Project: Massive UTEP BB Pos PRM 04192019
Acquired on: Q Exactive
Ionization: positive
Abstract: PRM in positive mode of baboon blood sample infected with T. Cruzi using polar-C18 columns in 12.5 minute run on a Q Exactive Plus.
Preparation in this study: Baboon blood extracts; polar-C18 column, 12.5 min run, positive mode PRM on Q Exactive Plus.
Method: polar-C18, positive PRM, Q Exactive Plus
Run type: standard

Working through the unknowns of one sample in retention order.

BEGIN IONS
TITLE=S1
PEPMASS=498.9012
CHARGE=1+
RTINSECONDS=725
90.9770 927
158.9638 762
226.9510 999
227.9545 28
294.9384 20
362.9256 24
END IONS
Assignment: Probably not a sample metabolite as such: salt cluster ion, C7H3O10F6Na6+. Estimated probability 0.96.

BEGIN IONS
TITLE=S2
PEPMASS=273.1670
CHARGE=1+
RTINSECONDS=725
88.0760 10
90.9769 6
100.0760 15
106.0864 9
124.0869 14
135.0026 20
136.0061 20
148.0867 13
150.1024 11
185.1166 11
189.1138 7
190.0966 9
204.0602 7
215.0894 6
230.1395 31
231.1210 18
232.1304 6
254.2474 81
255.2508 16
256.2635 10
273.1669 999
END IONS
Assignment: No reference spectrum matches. No confident formula. Losses from the precursor: C3H6 to 231.1210. Small ions: 150.1024 C8H12N3+, 148.0867 C8H10N3+, 124.0869 C6H10N3+, 106.0864 C4H12NO2+, 100.0760 C5H10NO+, 88.0760 C4H10NO+.

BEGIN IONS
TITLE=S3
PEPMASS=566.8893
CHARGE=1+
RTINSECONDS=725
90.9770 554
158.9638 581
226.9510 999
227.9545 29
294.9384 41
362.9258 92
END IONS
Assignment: Likely inorganic or metal-containing ion. Estimated probability 0.80.
